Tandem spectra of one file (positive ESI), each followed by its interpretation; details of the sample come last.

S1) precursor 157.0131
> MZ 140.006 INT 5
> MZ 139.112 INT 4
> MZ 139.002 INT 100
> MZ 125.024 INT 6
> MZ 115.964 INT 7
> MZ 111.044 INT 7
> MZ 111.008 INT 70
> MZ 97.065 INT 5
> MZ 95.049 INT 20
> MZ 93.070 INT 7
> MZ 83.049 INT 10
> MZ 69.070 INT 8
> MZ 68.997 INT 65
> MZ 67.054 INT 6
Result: Ion C6H5O5+, likely [M+H]+ of C6H4O5; structure open. Eluted at 1.7 min.
Structure candidates for C6H4O5 [M+H]+, most likely first: 2-hydroxy-6-oxopyran-4-carboxylic acid, O=C(O)c1cc(O)oc(=O)c1: 0.05; 2,5-Furandicarboxylic acid, O=C(O)c1ccc(C(=O)O)o1: 0.05; 4-hydroxy-6-oxopyran-3-carboxylic acid, O=C(O)c1coc(=O)cc1O: 0.05; 4-hydroxy-6-oxopyran-2-carboxylic acid, O=C(O)c1cc(O)cc(=O)o1: 0.05; not listed: 0.80
Peaks: 68.997 C3HO2+ (C3H4O3 lost); 111.008 C5H3O3+ (CH2O2 lost)

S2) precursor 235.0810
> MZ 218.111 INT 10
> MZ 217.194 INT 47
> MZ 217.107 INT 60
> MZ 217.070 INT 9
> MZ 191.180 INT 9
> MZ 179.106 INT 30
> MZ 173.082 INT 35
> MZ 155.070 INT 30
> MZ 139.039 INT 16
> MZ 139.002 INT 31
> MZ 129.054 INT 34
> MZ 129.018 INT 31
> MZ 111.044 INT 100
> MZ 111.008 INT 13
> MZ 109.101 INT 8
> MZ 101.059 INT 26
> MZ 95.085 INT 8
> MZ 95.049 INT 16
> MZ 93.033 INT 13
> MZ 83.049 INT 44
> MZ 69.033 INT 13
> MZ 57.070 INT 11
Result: Tentative composition C9H15O7+. Eluted at 1.7 min.
Peaks: 57.070 C4H9+; 69.033 C4H5O+; 83.049 C5H7O+; 93.033 C6H5O+; 95.049 C6H7O+; 95.085 C7H11+; 101.059 C5H9O2+; 111.008 C5H3O3+; 111.044 C6H7O2+; 129.018 C5H5O4+; 129.054 C6H9O3+; 139.039 C7H7O3+ (C2H8O4 lost); 155.070 C8H11O3+ (CH4O4 lost); 217.070 C9H13O6+ (H2O lost)

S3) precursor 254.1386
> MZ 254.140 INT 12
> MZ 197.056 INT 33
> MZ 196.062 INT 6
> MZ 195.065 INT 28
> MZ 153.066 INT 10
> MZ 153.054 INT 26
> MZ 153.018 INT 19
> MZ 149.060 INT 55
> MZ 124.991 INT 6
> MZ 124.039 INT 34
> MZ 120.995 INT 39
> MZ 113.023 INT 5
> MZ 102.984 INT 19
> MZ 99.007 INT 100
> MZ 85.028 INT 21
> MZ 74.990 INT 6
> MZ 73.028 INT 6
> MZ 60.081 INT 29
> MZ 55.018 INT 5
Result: Mass differences fit C3H9N to 195.065. By mass alone: 153.054 C8H9O3+, 124.039 C6H6NO2+, 99.007 C4H3O3+, 85.028 C4H5O2+, 73.028 C3H5O2+, 60.081 C3H10N+, 55.018 C3H3O+. Possible markers: 85.028 (the acylcarnitine marker). Eluted at 1.7 min.

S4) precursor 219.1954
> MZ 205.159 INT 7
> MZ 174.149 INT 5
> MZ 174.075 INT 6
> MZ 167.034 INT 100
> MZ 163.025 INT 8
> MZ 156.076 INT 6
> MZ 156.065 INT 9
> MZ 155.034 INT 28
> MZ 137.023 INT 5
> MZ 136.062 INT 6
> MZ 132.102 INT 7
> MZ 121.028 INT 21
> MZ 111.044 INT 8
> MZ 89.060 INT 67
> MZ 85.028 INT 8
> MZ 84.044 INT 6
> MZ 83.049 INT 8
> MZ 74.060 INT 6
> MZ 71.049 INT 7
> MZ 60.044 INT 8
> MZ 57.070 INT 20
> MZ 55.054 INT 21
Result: Tentative composition C12H27O3+. Much of the strong signal is not assigned to this ion. Eluted at 1.6 min.

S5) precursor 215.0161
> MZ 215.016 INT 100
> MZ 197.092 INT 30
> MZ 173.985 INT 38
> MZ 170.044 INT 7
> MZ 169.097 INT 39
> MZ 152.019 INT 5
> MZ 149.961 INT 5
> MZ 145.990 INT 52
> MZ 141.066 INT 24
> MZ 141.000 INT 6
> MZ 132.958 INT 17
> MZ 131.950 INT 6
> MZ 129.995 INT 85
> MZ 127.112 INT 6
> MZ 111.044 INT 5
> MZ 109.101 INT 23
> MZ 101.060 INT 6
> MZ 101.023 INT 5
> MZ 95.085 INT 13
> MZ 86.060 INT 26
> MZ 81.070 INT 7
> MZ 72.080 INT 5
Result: The ion is C6H8NaO7+. Another ion of the same compound would help confirm this. Much of the strong signal is not assigned to this ion. Eluted at 1.6 min.

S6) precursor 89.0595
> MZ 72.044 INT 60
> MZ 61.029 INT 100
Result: [M+H]+ of C4H8O2; a weak lead is Ethyl acetate, CCOC(C)=O or something close to it. Eluted at 1.7 min.
Structure candidates for C4H8O2 [M+H]+, most likely first: Ethyl acetate, CCOC(C)=O: 0.41; not listed: 0.59
Peaks: 61.029 C2H5O2+ (C2H4 lost)

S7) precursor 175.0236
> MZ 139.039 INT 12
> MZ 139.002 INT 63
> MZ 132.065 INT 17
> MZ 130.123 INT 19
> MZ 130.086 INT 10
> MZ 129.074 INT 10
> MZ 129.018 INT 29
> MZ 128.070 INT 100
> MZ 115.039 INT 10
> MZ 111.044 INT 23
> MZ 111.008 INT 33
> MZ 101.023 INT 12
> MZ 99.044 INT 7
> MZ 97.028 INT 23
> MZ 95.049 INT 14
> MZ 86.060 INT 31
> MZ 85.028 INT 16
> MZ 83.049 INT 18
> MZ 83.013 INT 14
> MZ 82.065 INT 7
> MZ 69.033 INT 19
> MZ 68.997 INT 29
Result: The ion is C6H7O6+. Eluted at 1.6 min.
Peaks: 68.997 C3HO2+; 69.033 C4H5O+; 83.013 C4H3O2+ (C2H4O4 lost); 85.028 C4H5O2+ (C2H2O4 lost); 97.028 C5H5O2+ (CH2O4 lost); 101.023 C4H5O3+ (C2H2O3 lost); 111.008 C5H3O3+ (CH2O2 + H2O lost); 129.018 C5H5O4+ (CH2O2 lost)

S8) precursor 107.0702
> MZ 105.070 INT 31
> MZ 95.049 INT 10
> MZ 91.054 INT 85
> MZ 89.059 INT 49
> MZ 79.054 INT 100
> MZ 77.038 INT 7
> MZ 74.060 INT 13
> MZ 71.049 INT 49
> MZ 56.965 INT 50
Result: The ion is C4H11O3+. Much of the strong signal is not assigned to this ion. Eluted at 1.6 min.

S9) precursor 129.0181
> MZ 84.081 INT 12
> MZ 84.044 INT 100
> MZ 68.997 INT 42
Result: Mass differences fit C2H4O2 to 68.997. Eluted at 1.7 min.

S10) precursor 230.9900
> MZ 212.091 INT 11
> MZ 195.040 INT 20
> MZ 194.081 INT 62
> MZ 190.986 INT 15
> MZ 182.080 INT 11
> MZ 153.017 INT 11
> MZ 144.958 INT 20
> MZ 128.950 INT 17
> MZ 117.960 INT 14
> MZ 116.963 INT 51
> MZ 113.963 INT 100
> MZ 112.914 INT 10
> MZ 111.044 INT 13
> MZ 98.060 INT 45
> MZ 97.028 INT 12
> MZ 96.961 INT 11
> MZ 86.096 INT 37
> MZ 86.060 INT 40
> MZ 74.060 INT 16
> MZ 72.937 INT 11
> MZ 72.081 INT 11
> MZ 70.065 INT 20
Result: Not annotated. Eluted at 1.6 min.

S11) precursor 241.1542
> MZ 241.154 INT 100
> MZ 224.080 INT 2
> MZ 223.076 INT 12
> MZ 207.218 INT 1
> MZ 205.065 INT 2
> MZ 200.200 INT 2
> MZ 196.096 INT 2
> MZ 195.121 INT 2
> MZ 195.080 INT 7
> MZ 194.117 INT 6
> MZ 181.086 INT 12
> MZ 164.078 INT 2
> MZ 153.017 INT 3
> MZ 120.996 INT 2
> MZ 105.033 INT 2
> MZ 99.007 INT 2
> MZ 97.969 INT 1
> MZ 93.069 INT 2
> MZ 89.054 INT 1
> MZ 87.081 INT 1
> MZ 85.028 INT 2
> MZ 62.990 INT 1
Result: Tentative composition C12H21N2O3+. This scan alone may not settle the call. Eluted at 1.8 min.

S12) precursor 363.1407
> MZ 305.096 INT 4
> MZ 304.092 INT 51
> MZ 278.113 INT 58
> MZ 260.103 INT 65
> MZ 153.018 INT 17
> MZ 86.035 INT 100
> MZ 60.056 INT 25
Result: Unknown. Eluted at 1.6 min.

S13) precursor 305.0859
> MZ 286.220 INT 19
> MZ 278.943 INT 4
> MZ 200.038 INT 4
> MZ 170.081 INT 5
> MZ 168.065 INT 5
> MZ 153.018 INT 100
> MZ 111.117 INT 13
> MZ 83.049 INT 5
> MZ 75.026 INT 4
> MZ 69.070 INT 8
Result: Tentative composition C12H17O9+. Another ion of the same compound would help confirm this. Eluted at 1.7 min.
Peaks: 69.070 C5H9+; 83.049 C5H7O+; 111.117 C8H15+; 153.018 C7H5O4+

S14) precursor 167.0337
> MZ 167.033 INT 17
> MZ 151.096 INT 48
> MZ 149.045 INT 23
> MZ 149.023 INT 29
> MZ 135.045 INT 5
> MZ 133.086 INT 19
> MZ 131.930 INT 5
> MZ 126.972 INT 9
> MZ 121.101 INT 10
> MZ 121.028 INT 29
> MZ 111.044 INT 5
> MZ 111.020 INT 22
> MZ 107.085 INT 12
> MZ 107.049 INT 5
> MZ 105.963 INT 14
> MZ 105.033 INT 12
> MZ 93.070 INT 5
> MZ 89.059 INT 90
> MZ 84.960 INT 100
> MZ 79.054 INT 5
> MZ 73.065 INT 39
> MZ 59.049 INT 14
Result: Tentative composition C8H7O4+. Possibly formed in the source. Much of the strong signal is not assigned to this ion. Eluted at 1.7 min.

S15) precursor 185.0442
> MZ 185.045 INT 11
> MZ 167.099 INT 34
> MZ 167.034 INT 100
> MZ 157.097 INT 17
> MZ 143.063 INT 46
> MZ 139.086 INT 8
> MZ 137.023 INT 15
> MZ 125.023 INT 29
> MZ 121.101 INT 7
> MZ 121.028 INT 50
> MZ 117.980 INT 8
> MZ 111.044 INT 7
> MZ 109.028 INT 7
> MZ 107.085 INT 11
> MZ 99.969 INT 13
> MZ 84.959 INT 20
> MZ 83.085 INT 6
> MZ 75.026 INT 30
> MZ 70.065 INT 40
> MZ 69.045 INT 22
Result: Mass differences fit H2O to 167.034, C2H4O2 to 125.023, CH2O2 + H2O to 121.028. By mass alone: 125.023 C6H5O3+, 111.044 C6H7O2+, 109.028 C6H5O2+, 69.045 C3H5N2+. Eluted at 1.7 min.

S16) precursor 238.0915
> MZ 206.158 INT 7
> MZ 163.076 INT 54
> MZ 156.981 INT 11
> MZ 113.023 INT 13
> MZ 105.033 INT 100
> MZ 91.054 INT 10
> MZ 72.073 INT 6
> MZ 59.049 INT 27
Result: Ion C8H16NO7+, likely [M+NH4]+ of C8H12O7; structure open. This scan alone may not settle the call. Eluted at 1.8 min.
Peaks: 59.049 C3H7O+; 91.054 C7H7+; 105.033 C7H5O+; 113.023 C5H5O3+

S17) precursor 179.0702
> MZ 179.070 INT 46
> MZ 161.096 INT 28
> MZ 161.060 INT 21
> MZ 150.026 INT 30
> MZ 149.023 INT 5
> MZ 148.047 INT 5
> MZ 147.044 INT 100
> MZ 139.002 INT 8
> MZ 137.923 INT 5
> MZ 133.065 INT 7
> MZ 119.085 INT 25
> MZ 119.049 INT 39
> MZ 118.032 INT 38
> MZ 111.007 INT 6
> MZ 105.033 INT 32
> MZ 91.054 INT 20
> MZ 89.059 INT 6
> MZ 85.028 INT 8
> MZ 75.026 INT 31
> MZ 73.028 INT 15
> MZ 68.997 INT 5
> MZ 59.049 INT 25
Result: Ion C10H11O3+, likely [M+H]+ of C10H10O3; structure open. Eluted at 1.8 min.
Peaks: 59.049 C3H7O+; 68.997 C3HO2+; 73.028 C3H5O2+; 85.028 C4H5O2+ (C6H6O lost); 91.054 C7H7+ (C3H4O3 lost); 105.033 C7H5O+ (C3H6O2 lost); 111.007 C5H3O3+ (C5H8 lost); 119.049 C8H7O+ (C2H4O2 lost); 133.065 C9H9O+ (CH2O2 lost); 147.044 C9H7O2+ (CH4O lost); 149.023 C8H5O3+ (C2H6 lost); 161.060 C10H9O2+ (H2O lost); 179.070 precursor

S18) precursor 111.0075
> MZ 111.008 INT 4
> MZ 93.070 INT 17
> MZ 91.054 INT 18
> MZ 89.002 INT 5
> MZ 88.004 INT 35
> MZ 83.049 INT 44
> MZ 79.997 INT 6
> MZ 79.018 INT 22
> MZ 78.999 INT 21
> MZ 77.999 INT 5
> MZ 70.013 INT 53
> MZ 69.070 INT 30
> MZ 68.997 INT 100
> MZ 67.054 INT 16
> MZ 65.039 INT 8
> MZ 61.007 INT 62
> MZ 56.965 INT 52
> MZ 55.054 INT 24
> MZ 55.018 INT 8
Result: The ion is C5H3O3+. Possibly formed in the source. Eluted at 1.6 min.

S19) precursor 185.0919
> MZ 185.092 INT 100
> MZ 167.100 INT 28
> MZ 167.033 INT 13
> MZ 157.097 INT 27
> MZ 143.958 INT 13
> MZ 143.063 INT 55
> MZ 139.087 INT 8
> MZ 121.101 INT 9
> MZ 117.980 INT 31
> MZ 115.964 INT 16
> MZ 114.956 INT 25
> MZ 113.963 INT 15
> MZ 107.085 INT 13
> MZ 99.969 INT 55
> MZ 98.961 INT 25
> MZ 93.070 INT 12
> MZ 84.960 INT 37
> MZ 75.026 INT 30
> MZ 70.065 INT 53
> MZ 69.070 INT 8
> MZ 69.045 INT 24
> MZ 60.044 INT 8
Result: Tentative composition C8H13N2O3+. This spectrum alone may not be enough to confirm it. Much of the strong signal is not assigned to this ion. Eluted at 1.6 min.

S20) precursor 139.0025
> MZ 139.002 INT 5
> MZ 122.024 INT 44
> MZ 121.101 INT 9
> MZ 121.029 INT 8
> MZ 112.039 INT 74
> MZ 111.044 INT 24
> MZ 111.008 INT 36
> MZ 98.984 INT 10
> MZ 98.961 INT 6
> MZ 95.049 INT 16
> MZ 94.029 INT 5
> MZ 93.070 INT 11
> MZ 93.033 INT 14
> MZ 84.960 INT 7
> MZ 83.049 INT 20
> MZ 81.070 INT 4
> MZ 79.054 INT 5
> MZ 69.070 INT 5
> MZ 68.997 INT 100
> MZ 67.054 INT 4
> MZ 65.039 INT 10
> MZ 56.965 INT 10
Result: The ion is C6H3O4+. Much of the strong signal is not assigned to this ion. Eluted at 1.6 min.

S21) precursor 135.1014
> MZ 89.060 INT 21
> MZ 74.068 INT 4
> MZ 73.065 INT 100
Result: Likely 2-(2-Ethoxyethoxy)ethanol, CCOCCOCCO (C6H14O3, [M+H]+). Eluted at 1.7 min.
Structure candidates for C6H14O3 [M+H]+, most likely first: 2-(2-Ethoxyethoxy)ethanol, CCOCCOCCO: 0.80; not listed: 0.20
Peaks: 73.065 C4H9O+ (*CCOCC); 89.060 C4H9O2+ (C2H6O lost)

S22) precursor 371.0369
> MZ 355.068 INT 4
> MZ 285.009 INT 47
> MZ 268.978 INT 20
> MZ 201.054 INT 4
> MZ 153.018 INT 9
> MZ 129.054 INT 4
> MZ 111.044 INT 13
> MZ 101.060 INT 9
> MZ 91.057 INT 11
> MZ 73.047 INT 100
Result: Reads as siloxane background ion. Eluted at 1.6 min.

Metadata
Organisms in the study include: Aspergillaceae sp., Meruliaceae sp.
MS platform: Q Exactive Plus
Study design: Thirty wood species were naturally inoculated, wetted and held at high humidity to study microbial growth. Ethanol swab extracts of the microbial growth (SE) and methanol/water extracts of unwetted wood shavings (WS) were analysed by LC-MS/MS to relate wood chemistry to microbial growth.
Extract: 50/50 methanol/water
Material: unwetted wood shavings
Project: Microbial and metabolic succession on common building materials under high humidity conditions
